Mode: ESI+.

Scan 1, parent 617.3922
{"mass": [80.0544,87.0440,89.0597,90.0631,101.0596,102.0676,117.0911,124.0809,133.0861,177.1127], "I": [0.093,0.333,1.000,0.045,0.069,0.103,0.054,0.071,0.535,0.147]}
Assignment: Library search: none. Candidate ion formulas, none certain: C32H57O11+ (82% of fragment height); C33H53N4O7+ (84% of fragment height). Fragments with one fitting formula: 117.0911 C6H13O2+, 101.0596 C5H9O2+, 89.0597 C4H9O2+, 87.0440 C4H7O2+. tR 8.2 min.

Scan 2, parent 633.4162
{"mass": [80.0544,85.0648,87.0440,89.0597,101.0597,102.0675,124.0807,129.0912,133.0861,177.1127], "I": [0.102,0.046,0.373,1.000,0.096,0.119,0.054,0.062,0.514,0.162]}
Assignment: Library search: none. No confident formula. Fragments with one fitting formula: 129.0912 C7H13O2+, 101.0597 C5H9O2+, 89.0597 C4H9O2+, 87.0440 C4H7O2+. tR 8.3 min.

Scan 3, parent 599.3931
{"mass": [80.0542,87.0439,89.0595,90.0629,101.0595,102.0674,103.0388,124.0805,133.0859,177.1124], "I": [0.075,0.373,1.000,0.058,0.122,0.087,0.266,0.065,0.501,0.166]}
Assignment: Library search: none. Candidate ion formulas, none certain: C29H60O10P+ (86% of fragment height); C34H56NaO7+ (86% of fragment height). Fragments with one fitting formula: 103.0388 C4H7O3+, 101.0595 C5H9O2+, 89.0595 C4H9O2+, 87.0439 C4H7O2+. tR 8.4 min.

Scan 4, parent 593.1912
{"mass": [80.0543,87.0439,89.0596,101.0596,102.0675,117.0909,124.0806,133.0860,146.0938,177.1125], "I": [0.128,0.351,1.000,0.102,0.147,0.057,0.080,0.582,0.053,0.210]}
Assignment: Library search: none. Candidate ion formulas, none certain: C21H37O19+ (79% of fragment height). Fragments with one fitting formula: 117.0909 C6H13O2+, 101.0596 C5H9O2+, 89.0596 C4H9O2+, 87.0439 C4H7O2+. tR 8.4 min.

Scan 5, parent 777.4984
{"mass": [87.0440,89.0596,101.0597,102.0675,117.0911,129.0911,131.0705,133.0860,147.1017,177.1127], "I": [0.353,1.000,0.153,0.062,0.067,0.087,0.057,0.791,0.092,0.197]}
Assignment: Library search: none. No confident formula. Fragments with one fitting formula: 147.1017 C7H15O3+, 131.0705 C6H11O3+, 129.0911 C7H13O2+, 117.0911 C6H13O2+, 101.0597 C5H9O2+, 89.0596 C4H9O2+, 87.0440 C4H7O2+. tR 8.4 min.

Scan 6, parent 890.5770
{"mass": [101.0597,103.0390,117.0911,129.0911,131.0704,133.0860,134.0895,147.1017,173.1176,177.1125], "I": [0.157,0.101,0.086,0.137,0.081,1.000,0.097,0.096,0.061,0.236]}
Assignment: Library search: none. No confident formula. Fragments with one fitting formula: 173.1176 C9H17O3+, 147.1017 C7H15O3+, 131.0704 C6H11O3+, 129.0911 C7H13O2+, 117.0911 C6H13O2+, 103.0390 C4H7O3+, 101.0597 C5H9O2+. tR 8.4 min.

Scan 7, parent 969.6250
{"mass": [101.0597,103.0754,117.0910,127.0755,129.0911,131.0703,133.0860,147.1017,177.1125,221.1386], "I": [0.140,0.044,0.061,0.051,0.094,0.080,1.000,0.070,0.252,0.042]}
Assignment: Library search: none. No confident formula. Fragments with one fitting formula: 147.1017 C7H15O3+, 131.0703 C6H11O3+, 129.0911 C7H13O2+, 127.0755 C7H11O2+, 117.0910 C6H13O2+, 101.0597 C5H9O2+. tR 8.4 min.

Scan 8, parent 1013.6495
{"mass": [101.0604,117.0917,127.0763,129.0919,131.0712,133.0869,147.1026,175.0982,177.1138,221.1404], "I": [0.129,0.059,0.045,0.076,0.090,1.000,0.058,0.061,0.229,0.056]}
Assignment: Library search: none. No confident formula. Fragments with one fitting formula: 117.0917 C6H13O2+, 101.0604 C5H9O2+. tR 8.4 min.

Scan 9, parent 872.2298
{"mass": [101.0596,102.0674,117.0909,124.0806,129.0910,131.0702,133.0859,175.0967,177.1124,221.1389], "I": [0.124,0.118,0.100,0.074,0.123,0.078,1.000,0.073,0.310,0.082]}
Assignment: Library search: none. No confident formula. Fragments with one fitting formula: 131.0702 C6H11O3+, 129.0910 C7H13O2+, 117.0909 C6H13O2+, 101.0596 C5H9O2+. tR 8.4 min.

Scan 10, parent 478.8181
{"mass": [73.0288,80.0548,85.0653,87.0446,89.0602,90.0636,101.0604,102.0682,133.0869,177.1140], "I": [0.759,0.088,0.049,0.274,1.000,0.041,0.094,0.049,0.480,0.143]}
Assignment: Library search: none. No confident formula. Fragments with one fitting formula: 101.0604 C5H9O2+, 89.0602 C4H9O2+, 87.0446 C4H7O2+, 73.0288 C3H5O2+. tR 8.4 min.

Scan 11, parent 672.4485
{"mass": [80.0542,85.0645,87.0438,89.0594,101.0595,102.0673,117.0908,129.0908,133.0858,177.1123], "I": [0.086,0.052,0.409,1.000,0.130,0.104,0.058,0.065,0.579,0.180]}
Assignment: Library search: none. Candidate ion formulas, none certain: C39H62NO8+ (86% of fragment height). Top candidate: [M+H]+ of C39H61NO8. Assuming C39H62NO8+: main product ions: 129.0908 C7H13O2+, 117.0908 C6H13O2+, 101.0595 C5H9O2+, 87.0438 C4H7O2+, 85.0645 C5H9O+. tR 8.4 min.

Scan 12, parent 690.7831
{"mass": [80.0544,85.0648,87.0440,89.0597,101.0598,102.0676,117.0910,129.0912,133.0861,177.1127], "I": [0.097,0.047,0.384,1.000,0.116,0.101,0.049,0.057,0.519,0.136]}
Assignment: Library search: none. No confident formula. Fragments with one fitting formula: 129.0912 C7H13O2+, 101.0598 C5H9O2+, 89.0597 C4H9O2+, 87.0440 C4H7O2+. tR 8.5 min.

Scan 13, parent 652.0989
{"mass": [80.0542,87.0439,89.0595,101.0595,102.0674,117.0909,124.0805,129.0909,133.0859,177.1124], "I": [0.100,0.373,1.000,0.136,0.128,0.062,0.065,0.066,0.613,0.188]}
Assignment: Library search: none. Candidate ion formulas, none certain: C23H26NO21+ (83% of fragment height). Fragments with one fitting formula: 129.0909 C7H13O2+, 117.0909 C6H13O2+, 101.0595 C5H9O2+, 89.0595 C4H9O2+, 87.0439 C4H7O2+. tR 8.5 min.

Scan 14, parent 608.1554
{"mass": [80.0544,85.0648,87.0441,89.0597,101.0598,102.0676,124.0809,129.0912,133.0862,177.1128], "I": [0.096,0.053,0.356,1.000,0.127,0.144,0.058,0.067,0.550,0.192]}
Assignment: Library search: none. Candidate ion formulas, none certain: C34H26NO10+ (80% of fragment height); C26H30N3O12S+ (82% of fragment height). Fragments with one fitting formula: 129.0912 C7H13O2+, 101.0598 C5H9O2+, 89.0597 C4H9O2+, 87.0441 C4H7O2+, 85.0648 C5H9O+. tR 8.5 min.

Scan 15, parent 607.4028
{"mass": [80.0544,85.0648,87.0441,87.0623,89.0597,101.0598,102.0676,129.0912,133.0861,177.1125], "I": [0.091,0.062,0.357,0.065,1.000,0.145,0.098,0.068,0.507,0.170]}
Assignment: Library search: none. No confident formula. Fragments with one fitting formula: 129.0912 C7H13O2+, 101.0598 C5H9O2+, 89.0597 C4H9O2+, 87.0441 C4H7O2+, 85.0648 C5H9O+. tR 8.6 min.

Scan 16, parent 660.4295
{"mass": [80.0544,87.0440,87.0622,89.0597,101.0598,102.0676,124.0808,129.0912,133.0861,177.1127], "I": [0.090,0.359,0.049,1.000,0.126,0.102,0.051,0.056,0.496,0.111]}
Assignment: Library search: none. No confident formula. Fragments with one fitting formula: 129.0912 C7H13O2+, 101.0598 C5H9O2+, 89.0597 C4H9O2+, 87.0440 C4H7O2+. tR 8.7 min.

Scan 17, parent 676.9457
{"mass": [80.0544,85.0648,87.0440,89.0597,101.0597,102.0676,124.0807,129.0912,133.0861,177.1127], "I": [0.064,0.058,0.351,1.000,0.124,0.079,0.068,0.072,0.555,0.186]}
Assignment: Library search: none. No confident formula. Fragments with one fitting formula: 129.0912 C7H13O2+, 101.0597 C5H9O2+, 89.0597 C4H9O2+, 87.0440 C4H7O2+, 85.0648 C5H9O+. tR 8.7 min.

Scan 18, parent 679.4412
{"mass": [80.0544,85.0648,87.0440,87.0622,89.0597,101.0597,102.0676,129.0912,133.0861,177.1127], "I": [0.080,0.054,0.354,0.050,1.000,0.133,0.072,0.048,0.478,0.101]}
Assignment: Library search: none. Candidate ion formulas, none certain: C38H63O10+ (80% of fragment height); C36H64NaO10+ (80% of fragment height); C33H68KO11+ (80% of fragment height). Fragments with one fitting formula: 101.0597 C5H9O2+, 89.0597 C4H9O2+, 87.0440 C4H7O2+, 85.0648 C5H9O+. tR 8.8 min.

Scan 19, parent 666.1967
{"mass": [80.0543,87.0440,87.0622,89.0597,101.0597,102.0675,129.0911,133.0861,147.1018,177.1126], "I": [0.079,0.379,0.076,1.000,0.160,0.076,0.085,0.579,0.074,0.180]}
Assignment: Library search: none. Candidate ion formulas, none certain: C35H33NNaO11+ (82% of fragment height); C37H32NO11+ (82% of fragment height). Fragments with one fitting formula: 147.1018 C7H15O3+, 129.0911 C7H13O2+, 101.0597 C5H9O2+, 89.0597 C4H9O2+, 87.0440 C4H7O2+. tR 9.0 min.

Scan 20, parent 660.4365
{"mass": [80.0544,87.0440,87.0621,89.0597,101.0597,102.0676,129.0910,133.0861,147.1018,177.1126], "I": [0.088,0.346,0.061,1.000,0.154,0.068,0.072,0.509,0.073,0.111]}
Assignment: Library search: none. No confident formula. Fragments with one fitting formula: 147.1018 C7H15O3+, 129.0910 C7H13O2+, 101.0597 C5H9O2+, 89.0597 C4H9O2+, 87.0440 C4H7O2+. tR 9.0 min.

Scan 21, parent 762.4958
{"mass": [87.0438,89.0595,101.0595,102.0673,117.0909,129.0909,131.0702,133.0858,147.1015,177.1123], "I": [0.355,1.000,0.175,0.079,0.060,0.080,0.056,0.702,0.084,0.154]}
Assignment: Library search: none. No confident formula. Fragments with one fitting formula: 147.1015 C7H15O3+, 131.0702 C6H11O3+, 129.0909 C7H13O2+, 117.0909 C6H13O2+, 101.0595 C5H9O2+, 89.0595 C4H9O2+, 87.0438 C4H7O2+. tR 9.0 min.

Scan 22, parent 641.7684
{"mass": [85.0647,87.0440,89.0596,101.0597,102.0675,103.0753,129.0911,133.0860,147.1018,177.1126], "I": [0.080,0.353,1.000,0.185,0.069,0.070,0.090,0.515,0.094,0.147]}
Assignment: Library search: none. No confident formula. Fragments with one fitting formula: 147.1018 C7H15O3+, 129.0911 C7H13O2+, 103.0753 C5H11O2+, 101.0597 C5H9O2+, 89.0596 C4H9O2+, 87.0440 C4H7O2+, 85.0647 C5H9O+. tR 9.1 min.

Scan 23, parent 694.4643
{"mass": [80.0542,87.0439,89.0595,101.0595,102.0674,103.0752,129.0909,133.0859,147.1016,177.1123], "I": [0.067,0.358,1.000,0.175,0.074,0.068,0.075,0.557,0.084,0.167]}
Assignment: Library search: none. Candidate ion formulas, none certain: C35H69NO10P+ (84% of fragment height). Fragments with one fitting formula: 147.1016 C7H15O3+, 129.0909 C7H13O2+, 103.0752 C5H11O2+, 101.0595 C5H9O2+, 89.0595 C4H9O2+, 87.0439 C4H7O2+. tR 9.3 min.

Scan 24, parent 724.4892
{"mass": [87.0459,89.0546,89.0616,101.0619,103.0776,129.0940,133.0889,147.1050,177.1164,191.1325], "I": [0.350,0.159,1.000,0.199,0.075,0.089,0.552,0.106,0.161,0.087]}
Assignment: Best ion formula, uncertain: C40H71NO8P+. This spectrum alone may not be enough to confirm it. Much of the strong signal is not assigned to this ion. tR 9.3 min.

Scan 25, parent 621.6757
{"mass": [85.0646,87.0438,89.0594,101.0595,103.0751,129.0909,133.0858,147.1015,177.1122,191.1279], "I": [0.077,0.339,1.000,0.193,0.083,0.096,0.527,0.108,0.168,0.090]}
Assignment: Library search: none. No confident formula. Fragments with one fitting formula: 147.1015 C7H15O3+, 129.0909 C7H13O2+, 103.0751 C5H11O2+, 101.0595 C5H9O2+, 89.0594 C4H9O2+, 87.0438 C4H7O2+, 85.0646 C5H9O+. tR 9.4 min.

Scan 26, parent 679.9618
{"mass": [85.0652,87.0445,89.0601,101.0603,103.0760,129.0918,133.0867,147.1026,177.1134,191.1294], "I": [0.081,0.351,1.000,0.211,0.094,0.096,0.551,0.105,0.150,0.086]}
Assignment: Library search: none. No confident formula. Fragments with one fitting formula: 103.0760 C5H11O2+, 101.0603 C5H9O2+, 89.0601 C4H9O2+, 87.0445 C4H7O2+, 85.0652 C5H9O+. tR 9.4 min.

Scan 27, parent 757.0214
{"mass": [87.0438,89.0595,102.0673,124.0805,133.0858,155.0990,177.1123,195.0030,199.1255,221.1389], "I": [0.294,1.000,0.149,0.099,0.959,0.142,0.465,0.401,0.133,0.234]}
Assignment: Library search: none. No confident formula. Fragments with one fitting formula: 89.0595 C4H9O2+, 87.0438 C4H7O2+. tR 9.7 min.

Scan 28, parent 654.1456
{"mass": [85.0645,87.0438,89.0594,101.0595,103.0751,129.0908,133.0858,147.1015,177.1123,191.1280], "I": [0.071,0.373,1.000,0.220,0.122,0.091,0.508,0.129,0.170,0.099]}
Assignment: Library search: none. Candidate ion formulas, none certain: C31H28NO15+ (87% of fragment height). Fragments with one fitting formula: 147.1015 C7H15O3+, 129.0908 C7H13O2+, 103.0751 C5H11O2+, 101.0595 C5H9O2+, 89.0594 C4H9O2+, 87.0438 C4H7O2+, 85.0645 C5H9O+. tR 9.7 min.

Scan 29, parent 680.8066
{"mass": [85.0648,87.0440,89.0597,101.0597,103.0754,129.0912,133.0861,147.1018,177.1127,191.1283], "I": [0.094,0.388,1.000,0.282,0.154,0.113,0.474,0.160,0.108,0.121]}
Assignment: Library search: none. No confident formula. Fragments with one fitting formula: 147.1018 C7H15O3+, 129.0912 C7H13O2+, 103.0754 C5H11O2+, 101.0597 C5H9O2+, 89.0597 C4H9O2+, 87.0440 C4H7O2+, 85.0648 C5H9O+. tR 9.7 min.

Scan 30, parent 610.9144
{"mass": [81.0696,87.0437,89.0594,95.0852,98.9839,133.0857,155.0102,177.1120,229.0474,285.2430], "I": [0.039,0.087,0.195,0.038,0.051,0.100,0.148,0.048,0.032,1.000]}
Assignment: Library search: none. No confident formula. Fragments with one fitting formula: 89.0594 C4H9O2+, 87.0437 C4H7O2+. tR 9.7 min.

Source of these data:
Organism: Escherichia coli
MS platform: Orbitrap ID-X
Sample metadata: method: Orbitrap ID-X LC-MS/MS; medium: M20; extract: XAD resin
Data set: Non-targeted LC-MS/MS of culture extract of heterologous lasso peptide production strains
Tags: Lasso Peptides, Heterologous Production, Natural Products
MassIVE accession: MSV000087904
